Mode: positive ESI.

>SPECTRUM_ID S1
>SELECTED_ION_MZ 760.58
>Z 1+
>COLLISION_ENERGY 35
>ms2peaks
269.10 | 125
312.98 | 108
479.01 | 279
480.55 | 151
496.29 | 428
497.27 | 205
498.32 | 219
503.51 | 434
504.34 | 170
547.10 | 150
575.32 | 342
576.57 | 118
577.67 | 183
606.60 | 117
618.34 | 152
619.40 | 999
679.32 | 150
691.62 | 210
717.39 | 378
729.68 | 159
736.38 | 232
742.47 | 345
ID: Tentative composition C42H83NO8P+. A better scan would help confirm this. RT = 50.3 min

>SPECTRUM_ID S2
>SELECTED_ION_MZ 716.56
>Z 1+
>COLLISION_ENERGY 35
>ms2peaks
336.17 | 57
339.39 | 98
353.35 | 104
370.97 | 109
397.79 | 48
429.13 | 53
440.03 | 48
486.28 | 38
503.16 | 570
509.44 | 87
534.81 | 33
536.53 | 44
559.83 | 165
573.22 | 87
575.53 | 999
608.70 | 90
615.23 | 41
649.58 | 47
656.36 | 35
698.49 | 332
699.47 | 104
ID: Tentative composition C40H79NO7P+. RT = 54.7 min

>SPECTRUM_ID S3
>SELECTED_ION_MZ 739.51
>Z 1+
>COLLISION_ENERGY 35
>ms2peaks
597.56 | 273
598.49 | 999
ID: Tentatively the lipid PE 36:5 (C41H72NO8P, [M+H]+). What was isolated is the M+1 isotope of that ion. RT = 49.9 min

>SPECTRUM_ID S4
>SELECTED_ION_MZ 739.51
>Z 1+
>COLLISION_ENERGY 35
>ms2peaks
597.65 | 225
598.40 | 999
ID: Tentative composition C41H73NO8P+. What was isolated is the M+1 isotope of that ion. RT = 49.7 min

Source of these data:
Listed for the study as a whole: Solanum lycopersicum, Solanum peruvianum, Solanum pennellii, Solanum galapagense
Mass spectrometer: LTQ-FT (Thermo Fisher Scientific)
Run details: cultivar: LA1408; organism: Solanum galapagense; tissue: fruit
Dataset: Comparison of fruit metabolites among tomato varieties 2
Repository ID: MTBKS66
